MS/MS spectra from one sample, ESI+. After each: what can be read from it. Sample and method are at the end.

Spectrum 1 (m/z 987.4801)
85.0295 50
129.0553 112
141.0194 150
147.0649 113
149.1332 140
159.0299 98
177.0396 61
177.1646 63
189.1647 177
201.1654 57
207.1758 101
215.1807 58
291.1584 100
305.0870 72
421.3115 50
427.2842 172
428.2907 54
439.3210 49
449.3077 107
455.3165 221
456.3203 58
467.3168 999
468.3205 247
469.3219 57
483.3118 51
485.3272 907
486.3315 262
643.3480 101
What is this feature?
Likely formula C48H74O21 ([M+H]+, ion C48H75O21+). Observed at 4.3 min.
Annotated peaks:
- 485.3272 = C30H45O5+
- 483.3118 = C30H43O5+
- 467.3168 = C30H43O4+
- 455.3165 = C29H43O4+
- 449.3077 = C30H41O3+
- 421.3115 = C29H41O2+
- 215.1807 = C16H23+
- 207.1758 = C14H23O+
- 201.1654 = C15H21+
- 189.1647 = C14H21+
- 177.1646 = C13H21+
- 177.0396 = C6H9O6+
- 159.0299 = C6H7O5+
- 149.1332 = C11H17+
- 141.0194 = C6H5O4+
- 129.0553 = C6H9O3+
- 85.0295 = C4H5O2+

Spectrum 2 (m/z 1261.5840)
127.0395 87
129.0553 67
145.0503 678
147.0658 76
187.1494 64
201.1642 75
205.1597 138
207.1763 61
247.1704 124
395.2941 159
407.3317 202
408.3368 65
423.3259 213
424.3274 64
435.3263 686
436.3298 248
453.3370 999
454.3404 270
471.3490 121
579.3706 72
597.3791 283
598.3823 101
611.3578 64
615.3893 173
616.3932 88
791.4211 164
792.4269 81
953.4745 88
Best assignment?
[M+H-2H2O]+ of C60H96O30; a weak lead is Ladyginoside D, CC1(C)CCC2(C(=O)OC3OC(COC4OC(CO)C(OC5OC(CO)C(O)C(O)C5O)C(O)C4O)C(O)C(O)C3O)CCC3(C)C(=CCC4C5(C)CCC(OC6OC(C(=O)O)C(OC7OC(CO)C(O)C(O)C7O)C(O)C6O)C(C)(CO)C5CCC43C)C2C1 or something close to it. Observed at 4.3 min.

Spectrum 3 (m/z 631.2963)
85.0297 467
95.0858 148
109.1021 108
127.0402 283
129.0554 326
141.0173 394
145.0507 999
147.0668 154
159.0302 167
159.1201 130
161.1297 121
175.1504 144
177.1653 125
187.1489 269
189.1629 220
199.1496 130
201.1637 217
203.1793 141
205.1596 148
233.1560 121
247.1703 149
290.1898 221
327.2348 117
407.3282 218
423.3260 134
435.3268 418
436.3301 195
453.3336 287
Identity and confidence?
Small ions: 161.1297 C7H17N2O2+, 129.0554 C6H9O3+, 127.0402 C6H7O3+, 109.1021 C8H13+, 95.0858 C7H11+. No formula scored well. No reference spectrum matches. Observed at 4.3 min.

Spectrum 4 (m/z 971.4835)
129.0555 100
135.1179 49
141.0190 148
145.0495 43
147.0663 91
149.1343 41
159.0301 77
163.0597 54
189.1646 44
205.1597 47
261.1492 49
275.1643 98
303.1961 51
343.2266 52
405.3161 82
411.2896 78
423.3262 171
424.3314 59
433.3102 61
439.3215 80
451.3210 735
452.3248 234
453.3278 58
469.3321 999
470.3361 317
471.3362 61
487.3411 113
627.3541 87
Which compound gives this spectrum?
Composition C48H75O20+; not identified further. This scan alone may not settle the call. Observed at 4.4 min.

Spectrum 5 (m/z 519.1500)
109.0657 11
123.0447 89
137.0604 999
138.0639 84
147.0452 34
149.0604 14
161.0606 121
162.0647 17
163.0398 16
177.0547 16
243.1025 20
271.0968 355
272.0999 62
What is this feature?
[M+H]+ of C25H26O12; probably 6'-Malonyl-3-Glu Medicarpin (NMR), COc1ccc2c(c1)OC1c3ccc(OC4OC(COC(=O)CC(=O)O)C(O)C(O)C4O)cc3OCC21 or a near isomer. Likely class: Isoflavonoids. Observed at 4.4 min.
Annotated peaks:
- 161.0606 = C10H9O2+
- 137.0604 = C8H9O2+
- 123.0447 = C7H7O2+
Structure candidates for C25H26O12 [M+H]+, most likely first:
- 6'-Malonyl-3-Glu Medicarpin (NMR), COc1ccc2c(c1)OC1c3ccc(OC4OC(COC(=O)CC(=O)O)C(O)C(O)C4O)cc3OCC21 0.90
- not listed 0.10

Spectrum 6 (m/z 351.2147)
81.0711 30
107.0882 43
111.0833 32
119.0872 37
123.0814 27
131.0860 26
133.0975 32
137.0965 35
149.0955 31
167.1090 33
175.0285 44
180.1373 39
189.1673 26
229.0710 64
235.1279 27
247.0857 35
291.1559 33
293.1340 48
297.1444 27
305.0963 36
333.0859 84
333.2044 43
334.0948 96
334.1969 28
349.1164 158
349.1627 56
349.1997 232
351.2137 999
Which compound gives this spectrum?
Neutral losses: H2O to 333.2044. Small ions: 133.0975 C5H13N2O2+, 131.0860 C10H11+, 123.0814 C8H11O+, 81.0711 C6H9+. No formula scored well. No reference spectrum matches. Observed at 4.5 min.

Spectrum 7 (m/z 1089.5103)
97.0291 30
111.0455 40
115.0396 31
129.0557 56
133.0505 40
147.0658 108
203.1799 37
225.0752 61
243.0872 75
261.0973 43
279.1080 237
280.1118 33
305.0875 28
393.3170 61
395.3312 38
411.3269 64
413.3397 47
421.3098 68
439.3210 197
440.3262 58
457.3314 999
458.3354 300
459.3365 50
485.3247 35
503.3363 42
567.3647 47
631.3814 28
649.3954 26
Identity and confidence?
Composition C52H81O24+; not identified further. This scan alone may not settle the call. Observed at 4.6 min.

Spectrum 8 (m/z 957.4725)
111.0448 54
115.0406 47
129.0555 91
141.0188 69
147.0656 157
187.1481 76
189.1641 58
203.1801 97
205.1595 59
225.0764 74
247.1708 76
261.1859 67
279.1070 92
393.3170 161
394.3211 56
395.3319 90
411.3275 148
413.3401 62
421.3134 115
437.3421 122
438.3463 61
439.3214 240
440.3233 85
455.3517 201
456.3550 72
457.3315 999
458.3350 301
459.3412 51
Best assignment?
Composition C47H73O20+; not identified further. Observed at 4.6 min.

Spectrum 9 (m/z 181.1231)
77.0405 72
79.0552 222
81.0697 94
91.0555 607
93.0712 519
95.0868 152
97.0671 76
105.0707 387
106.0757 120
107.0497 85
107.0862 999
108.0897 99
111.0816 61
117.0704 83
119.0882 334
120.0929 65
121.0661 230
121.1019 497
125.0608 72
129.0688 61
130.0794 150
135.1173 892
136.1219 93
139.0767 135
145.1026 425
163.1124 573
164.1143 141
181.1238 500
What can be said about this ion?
Likely Dihydroactinidiolide, CC1(C)CCCC2(C)OC(=O)C=C12 (C11H16O2, [M+H]+). Observed at 4.6 min.
Annotated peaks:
- 181.1238 = precursor
- 163.1124 = C11H15O+ (H2O lost)
- 145.1026 = C11H13+ (2 H2O lost)
- 139.0767 = C8H11O2+ (C3H6 lost)
- 135.1173 = C10H15+ (CH2O2 lost)
- 130.0794 = C10H10+•
- 125.0608 = C7H9O2+ (C4H8 lost)
- 121.1019 = C9H13+ (C2H4O2 lost)
- 121.0661 = C8H9O+ (C3H8O lost)
- 117.0704 = C9H9+ (C2H8O2 lost)
- 111.0816 = C7H11O+ (C4H6O lost)
- 107.0862 = C8H11+ (C3H6O2 lost)
- 107.0497 = C7H7O+ (C4H10O lost)
- 105.0707 = C8H9+ (C3H8O2 lost)
- 95.0868 = C7H11+ (C4H6O2 lost)
- 93.0712 = C7H9+ (C4H8O2 lost)
- 91.0555 = C7H7+ (C4H10O2 lost)
- 81.0697 = C6H9+
- 79.0552 = C6H7+
Structure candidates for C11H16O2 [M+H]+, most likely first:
- Dihydroactinidiolide, CC1(C)CCCC2(C)OC(=O)C=C12 0.80
- not listed 0.20

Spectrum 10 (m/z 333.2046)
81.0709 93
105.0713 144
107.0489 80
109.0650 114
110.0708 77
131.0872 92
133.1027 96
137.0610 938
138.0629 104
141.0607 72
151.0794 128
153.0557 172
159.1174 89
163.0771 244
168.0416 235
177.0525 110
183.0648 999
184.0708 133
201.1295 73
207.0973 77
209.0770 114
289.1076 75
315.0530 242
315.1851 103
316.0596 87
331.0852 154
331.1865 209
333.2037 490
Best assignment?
Tentative composition C18H30NaO4+. Observed at 4.9 min.
Annotated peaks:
- 333.2037 = precursor
- 183.0648 = C7H12NaO4+
- 177.0525 = C8H10NaO3+
- 163.0771 = C10H11O2+
- 159.1174 = C12H15+
- 153.0557 = C8H9O3+
- 137.0610 = C8H9O2+
- 133.1027 = C10H13+
- 131.0872 = C10H11+
- 109.0650 = C7H9O+
- 107.0489 = C7H7O+
- 105.0713 = C8H9+
- 81.0709 = C6H9+

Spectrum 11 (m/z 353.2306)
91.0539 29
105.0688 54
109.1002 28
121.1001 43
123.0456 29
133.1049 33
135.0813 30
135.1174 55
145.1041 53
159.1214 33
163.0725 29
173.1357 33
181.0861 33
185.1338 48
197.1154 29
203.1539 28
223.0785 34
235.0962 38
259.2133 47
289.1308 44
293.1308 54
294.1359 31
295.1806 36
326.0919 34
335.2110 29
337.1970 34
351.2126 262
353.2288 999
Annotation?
Small ions: 135.1174 C10H15+, 135.0813 C9H11O+, 123.0456 C7H7O2+. No formula scored well. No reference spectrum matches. Observed at 4.9 min.

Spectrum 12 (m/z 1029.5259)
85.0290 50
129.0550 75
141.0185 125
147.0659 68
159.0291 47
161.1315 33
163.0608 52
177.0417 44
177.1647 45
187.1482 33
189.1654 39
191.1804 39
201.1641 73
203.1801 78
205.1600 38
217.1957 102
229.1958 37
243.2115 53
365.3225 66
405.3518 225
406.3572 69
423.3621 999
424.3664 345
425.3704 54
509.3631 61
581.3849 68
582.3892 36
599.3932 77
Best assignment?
Composition C51H81O21+; not identified further. Observed at 5.1 min.

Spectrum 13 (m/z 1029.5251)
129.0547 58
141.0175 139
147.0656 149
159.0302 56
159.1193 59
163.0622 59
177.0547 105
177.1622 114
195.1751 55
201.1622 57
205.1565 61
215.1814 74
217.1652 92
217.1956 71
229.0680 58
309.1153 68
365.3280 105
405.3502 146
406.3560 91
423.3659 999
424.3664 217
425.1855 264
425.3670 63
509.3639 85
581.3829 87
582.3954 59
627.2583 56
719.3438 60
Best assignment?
[M+H]+ of C51H80O21; a weak lead is 3-(4'O-Malonyl)Rha(1-2)Gal(1-2)GluA-Soyasaponenol B( NMR), CC1OC(OC2C(OC3C(OC4CCC5(C)C(CCC6(C)C5CC=C5C7CC(C)(C)CC(O)C7(C)CCC56C)C4(C)CO)OC(C(=O)O)C(O)C3O)OC(CO)C(O)C2O)C(O)C(O)C1OC(=O)CC(=O)O or something close to it. This scan alone may not settle the call. Observed at 5.2 min.
Annotated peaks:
- 509.3639 = C33H49O4+
- 423.3659 = C30H47O+
- 309.1153 = C19H17O4+
- 217.1956 = C16H25+
- 215.1814 = C16H23+
- 195.1751 = C13H23O+
- 177.0547 = C10H9O3+
- 159.0302 = C6H7O5+
- 147.0656 = C6H11O4+
- 129.0547 = C6H9O3+
Structure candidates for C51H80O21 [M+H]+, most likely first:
- 3-(4'O-Malonyl)Rha(1-2)Gal(1-2)GluA-Soyasaponenol B( NMR), CC1OC(OC2C(OC3C(OC4CCC5(C)C(CCC6(C)C5CC=C5C7CC(C)(C)CC(O)C7(C)CCC56C)C4(C)CO)OC(C(=O)O)C(O)C3O)OC(CO)C(O)C2O)C(O)C(O)C1OC(=O)CC(=O)O 0.15
- Pisumsaponin I, CC1OC(OC2C(OC3C(OC4CCC5(C)C(CCC6(C)C5CC=C5C7CC(C)(C)CC(OC(=O)CC(=O)O)C7(C)CCC56C)C4(C)CO)OC(C(=O)O)C(O)C3O)OC(CO)C(O)C2O)C(O)C(O)C1O 0.11
- not listed 0.74

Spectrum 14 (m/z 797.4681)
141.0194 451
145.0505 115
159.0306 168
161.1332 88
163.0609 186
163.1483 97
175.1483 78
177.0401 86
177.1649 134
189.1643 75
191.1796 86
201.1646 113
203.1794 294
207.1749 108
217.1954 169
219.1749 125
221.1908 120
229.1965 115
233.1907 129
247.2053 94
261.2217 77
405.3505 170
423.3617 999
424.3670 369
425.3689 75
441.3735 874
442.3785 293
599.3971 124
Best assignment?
Composition C42H69O14+; not identified further. Likely class: Prenol lipids. Observed at 5.4 min.
Annotated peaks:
- 599.3971 = C36H55O7+
- 441.3735 = C30H49O2+
- 261.2217 = C18H29O+
- 233.1907 = C16H25O+
- 229.1965 = C17H25+
- 221.1908 = C15H25O+
- 219.1749 = C15H23O+
- 217.1954 = C16H25+
- 207.1749 = C14H23O+
- 201.1646 = C15H21+
- 191.1796 = C14H23+
- 189.1643 = C14H21+
- 177.1649 = C13H21+
- 177.0401 = C6H9O6+
- 175.1483 = C13H19+
- 163.1483 = C12H19+
- 163.0609 = C6H11O5+
- 161.1332 = C12H17+
- 159.0306 = C6H7O5+
- 145.0505 = C6H9O4+
- 141.0194 = C6H5O4+

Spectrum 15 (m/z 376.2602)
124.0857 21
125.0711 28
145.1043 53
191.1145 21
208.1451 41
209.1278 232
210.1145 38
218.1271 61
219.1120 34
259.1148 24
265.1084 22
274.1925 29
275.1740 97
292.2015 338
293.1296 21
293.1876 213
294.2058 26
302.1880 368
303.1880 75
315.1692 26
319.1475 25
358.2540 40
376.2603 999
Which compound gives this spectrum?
Composition C21H34N3O3+; not identified further. This scan alone may not settle the call. Observed at 5.6 min.

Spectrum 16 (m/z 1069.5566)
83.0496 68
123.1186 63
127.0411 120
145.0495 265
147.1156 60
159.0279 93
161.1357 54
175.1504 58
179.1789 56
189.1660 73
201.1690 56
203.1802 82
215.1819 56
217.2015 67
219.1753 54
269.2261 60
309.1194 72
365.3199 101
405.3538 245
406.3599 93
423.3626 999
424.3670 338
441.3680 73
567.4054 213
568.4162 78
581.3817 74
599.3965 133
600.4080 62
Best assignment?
Tentative composition C54H85O21+. This ion alone may not settle the call. Observed at 5.6 min.

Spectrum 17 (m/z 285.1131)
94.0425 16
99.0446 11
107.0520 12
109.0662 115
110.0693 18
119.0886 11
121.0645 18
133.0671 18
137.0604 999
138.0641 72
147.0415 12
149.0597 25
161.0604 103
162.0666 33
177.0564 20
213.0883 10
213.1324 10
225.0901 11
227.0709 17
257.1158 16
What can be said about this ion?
[M+H]+ of C17H16O4; a weak lead is 3,9-Dimethoxypterocarpan, COc1ccc2c(c1)OC1c3ccc(OC)cc3OCC21 or something close to it. Likely class: Isoflavonoids. Observed at 6.0 min.
Annotated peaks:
- 161.0604 = C10H9O2+
- 137.0604 = C8H9O2+
- 109.0662 = C7H9O+

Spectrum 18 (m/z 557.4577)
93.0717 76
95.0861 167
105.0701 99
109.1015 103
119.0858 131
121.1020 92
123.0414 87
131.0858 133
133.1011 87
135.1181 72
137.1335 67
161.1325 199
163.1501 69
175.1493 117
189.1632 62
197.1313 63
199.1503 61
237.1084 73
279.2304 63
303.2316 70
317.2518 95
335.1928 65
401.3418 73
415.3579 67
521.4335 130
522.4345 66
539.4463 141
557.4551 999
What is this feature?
Small ions: 137.1335 C10H17+, 135.1181 C10H15+, 131.0858 C10H11+, 121.1020 C9H13+, 119.0858 C9H11+, 109.1015 C8H13+, 105.0701 C8H9+, 95.0861 C7H11+. No formula scored well. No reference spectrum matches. Observed at 6.5 min.

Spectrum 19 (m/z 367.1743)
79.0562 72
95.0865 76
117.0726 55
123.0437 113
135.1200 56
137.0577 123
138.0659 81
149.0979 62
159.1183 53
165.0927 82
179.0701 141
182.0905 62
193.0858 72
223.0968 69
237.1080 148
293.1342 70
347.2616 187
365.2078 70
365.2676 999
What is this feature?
Tentative composition C17H28NaO7+. The call may need more than this one scan. Much of the strong signal is not assigned to this ion. Observed at 6.5 min.

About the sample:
Species: Ceratotherium simum simum
Acquired on: maXis
Study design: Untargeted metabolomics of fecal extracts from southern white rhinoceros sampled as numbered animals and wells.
Preparation in this study: Fecal extracts from a standard methanol extraction; C18 reversed-phase UHPLC with positive-mode LC-MS/MS on a Bruker maXis Impact.
Run details: method: C18 RP-UHPLC, positive mode, Bruker maXis Impact; material: feces; extract: methanol
Data set: SD Zoo - TheWilds - Maxis
Keywords: Rhino, fecal
MassIVE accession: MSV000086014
